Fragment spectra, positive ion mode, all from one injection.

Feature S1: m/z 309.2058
55.018:560[C3H3O+] 56.965:55 57.034:67[C3H5O+] 57.070:465[C4H9+] 83.086:59[C6H11+] 85.028:999[C4H5O2+] 87.044:244[C4H7O2+] 102.970:48 115.039:980[C5H7O3+] 133.100:47[C10H13+] 161.096:87[C11H13O+] 175.111:163[C12H15O+] 221.117:830[C13H17O3+] 222.120:55 233.186:44 253.144:203[C14H21O4+] 277.180:54[C17H25O3+] 309.206:409[precursor]
Which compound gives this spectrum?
Likely formula C18H28O4 ([M+H]+, ion C18H29O4+). Observed at 12.4 min.

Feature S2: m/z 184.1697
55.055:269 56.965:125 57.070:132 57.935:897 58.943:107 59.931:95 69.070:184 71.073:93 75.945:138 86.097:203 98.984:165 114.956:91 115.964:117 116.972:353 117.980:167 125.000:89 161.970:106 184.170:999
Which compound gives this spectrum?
Best ion formula, uncertain: C11H22NO+. Much of the strong signal is not assigned to this ion. Observed at 12.6 min.

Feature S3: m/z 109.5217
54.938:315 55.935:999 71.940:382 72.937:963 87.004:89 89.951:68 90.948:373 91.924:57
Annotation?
Reads as inorganic or metal-containing ion. Observed at 12.6 min.

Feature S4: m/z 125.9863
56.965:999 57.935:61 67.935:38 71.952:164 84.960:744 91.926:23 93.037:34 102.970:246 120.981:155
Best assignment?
Reads as inorganic or metal-containing ion. Observed at 12.5 min.

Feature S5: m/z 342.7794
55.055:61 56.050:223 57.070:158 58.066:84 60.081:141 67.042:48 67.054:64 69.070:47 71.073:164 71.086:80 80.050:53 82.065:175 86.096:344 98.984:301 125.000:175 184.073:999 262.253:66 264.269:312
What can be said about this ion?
Low-mass fragments fit 86.096 C5H12N+, 82.065 C5H8N+, 80.050 C5H6N+, 71.086 C5H11+, 67.054 C5H7+, 60.081 C3H10N+, 58.066 C3H8N+, 57.070 C4H9+, 56.050 C3H6N+, 55.055 C4H7+. Observed at 12.5 min.

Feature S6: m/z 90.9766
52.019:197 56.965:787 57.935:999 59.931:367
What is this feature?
Reads as inorganic or metal-containing ion. Observed at 12.5 min.

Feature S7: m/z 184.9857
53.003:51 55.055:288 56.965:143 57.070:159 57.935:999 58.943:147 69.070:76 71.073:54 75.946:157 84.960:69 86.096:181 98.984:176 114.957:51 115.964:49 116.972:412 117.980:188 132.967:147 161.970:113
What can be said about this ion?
Reads as inorganic or metal-containing ion. Observed at 12.6 min.

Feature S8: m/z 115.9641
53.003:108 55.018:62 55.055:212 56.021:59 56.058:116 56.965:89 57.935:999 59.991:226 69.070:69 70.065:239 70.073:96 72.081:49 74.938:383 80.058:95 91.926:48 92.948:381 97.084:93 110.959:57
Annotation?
Reads as nickel adduct ion (NiC2H4NO+). Observed at 12.4 min.

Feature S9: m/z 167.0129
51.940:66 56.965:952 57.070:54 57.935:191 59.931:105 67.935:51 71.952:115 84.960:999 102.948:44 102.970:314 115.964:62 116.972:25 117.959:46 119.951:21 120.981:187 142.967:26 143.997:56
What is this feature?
Reads as inorganic or metal-containing ion. Observed at 12.6 min.

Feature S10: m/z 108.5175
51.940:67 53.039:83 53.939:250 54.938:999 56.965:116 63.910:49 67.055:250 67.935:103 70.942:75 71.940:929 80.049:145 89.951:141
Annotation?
Reads as inorganic or metal-containing ion. Observed at 12.4 min.

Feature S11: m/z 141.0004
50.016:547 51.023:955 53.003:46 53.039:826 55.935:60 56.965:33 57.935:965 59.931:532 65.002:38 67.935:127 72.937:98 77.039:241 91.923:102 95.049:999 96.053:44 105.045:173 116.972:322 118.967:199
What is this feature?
The ion is C6H5O2S+. Much of the strong signal is not assigned to this ion. Observed at 12.5 min.

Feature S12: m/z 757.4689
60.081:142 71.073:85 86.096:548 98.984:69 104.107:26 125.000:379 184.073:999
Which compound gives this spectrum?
Low-mass fragments fit 86.096 C5H12N+, 60.081 C3H10N+. Observed at 12.6 min.

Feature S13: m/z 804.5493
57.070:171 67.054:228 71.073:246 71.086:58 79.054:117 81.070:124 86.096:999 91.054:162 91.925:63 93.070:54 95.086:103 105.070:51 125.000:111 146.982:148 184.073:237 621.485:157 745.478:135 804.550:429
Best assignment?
Mass differences fit C3H9N to 745.478. Low-mass fragments fit 105.070 C8H9+, 95.086 C7H11+, 93.070 C7H9+, 91.054 C7H7+, 86.096 C5H12N+, 81.070 C6H9+, 79.054 C6H7+, 71.086 C5H11+, 67.054 C5H7+, 57.070 C4H9+. Often a marker: 91.054 (benzyl or tropylium); isomers are possible. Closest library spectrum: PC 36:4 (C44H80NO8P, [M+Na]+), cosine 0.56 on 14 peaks; too weak to name it. Observed at 12.4 min.

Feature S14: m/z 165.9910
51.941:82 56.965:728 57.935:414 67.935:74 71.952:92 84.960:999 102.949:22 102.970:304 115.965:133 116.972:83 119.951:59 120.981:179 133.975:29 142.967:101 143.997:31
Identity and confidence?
Reads as inorganic or metal-containing ion. Observed at 12.5 min.

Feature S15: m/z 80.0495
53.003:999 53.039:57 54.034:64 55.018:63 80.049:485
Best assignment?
Best ion formula, uncertain: C5H6N+. The call may need more than this one scan. Much of the strong signal is not assigned to this ion. Observed at 12.6 min.

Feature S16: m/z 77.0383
50.016:446[C4H2+•] 51.023:999[C4H3+] 52.027:34 53.003:55 53.039:135 55.800:27 77.039:61[precursor]
Which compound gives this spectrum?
Best ion formula, uncertain: C6H5+. Observed at 12.6 min.
Ranked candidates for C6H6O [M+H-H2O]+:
- Phenol, Oc1ccccc1 (0.39)
- none of these (0.61)

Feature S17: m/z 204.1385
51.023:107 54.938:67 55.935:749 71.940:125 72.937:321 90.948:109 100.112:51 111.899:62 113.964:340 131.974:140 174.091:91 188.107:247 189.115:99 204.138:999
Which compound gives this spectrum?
Best ion formula, uncertain: C13H18NO+. The call may need more than this one scan. Much of the strong signal is not assigned to this ion. Observed at 12.4 min.

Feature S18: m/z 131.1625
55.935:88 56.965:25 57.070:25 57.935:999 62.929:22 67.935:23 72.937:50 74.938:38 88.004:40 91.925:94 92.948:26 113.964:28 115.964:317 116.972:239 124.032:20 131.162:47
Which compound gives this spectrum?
Reads as inorganic or metal-containing ion. Observed at 12.6 min.

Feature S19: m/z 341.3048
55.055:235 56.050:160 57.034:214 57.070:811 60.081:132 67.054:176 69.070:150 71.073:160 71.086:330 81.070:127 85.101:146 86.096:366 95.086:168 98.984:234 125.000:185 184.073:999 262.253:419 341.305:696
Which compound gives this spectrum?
Low-mass fragments fit 95.086 C7H11+, 86.096 C5H12N+, 85.101 C6H13+, 81.070 C6H9+, 71.086 C5H11+, 69.070 C5H9+, 67.054 C5H7+, 60.081 C3H10N+, 57.070 C4H9+, 57.034 C3H5O+, 56.050 C3H6N+, 55.055 C4H7+. Observed at 12.6 min.

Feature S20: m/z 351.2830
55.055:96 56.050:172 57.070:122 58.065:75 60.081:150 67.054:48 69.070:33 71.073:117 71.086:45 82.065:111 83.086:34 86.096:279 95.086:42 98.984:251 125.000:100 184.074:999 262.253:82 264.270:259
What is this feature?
Low-mass fragments fit 86.096 C5H12N+, 82.065 C5H8N+, 60.081 C3H10N+, 58.065 C3H8N+, 57.070 C4H9+, 56.050 C3H6N+, 55.055 C4H7+. Observed at 12.5 min.

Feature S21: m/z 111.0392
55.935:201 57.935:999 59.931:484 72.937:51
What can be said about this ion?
Reads as inorganic or metal-containing ion. Observed at 12.6 min.

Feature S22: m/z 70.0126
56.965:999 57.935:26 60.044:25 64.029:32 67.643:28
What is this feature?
Reads as inorganic or metal-containing ion. A better scan would help confirm this. Observed at 12.6 min.

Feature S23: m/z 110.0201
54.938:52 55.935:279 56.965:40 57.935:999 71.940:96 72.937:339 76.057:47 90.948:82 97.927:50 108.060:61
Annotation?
Reads as inorganic or metal-containing ion. Observed at 12.6 min.

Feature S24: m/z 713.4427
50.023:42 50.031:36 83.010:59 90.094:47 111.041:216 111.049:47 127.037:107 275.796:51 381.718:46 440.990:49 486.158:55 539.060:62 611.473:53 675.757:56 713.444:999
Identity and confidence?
Best ion formula, uncertain: C36H66NaO12+. Another ion of the same compound would help confirm this. Observed at 12.6 min.

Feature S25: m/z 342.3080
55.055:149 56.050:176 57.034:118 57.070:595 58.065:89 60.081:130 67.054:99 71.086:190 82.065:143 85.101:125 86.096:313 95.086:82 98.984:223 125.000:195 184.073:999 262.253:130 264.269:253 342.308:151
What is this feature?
Low-mass fragments fit 95.086 C7H11+, 86.096 C5H12N+, 85.101 C6H13+, 82.065 C5H8N+, 71.086 C5H11+, 67.054 C5H7+, 60.081 C3H10N+, 58.065 C3H8N+, 57.070 C4H9+, 57.034 C3H5O+, 56.050 C3H6N+, 55.055 C4H7+. Observed at 12.7 min.

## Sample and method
Organism or sample type: Homo sapiens
Mass spectrometer: Q Exactive
Run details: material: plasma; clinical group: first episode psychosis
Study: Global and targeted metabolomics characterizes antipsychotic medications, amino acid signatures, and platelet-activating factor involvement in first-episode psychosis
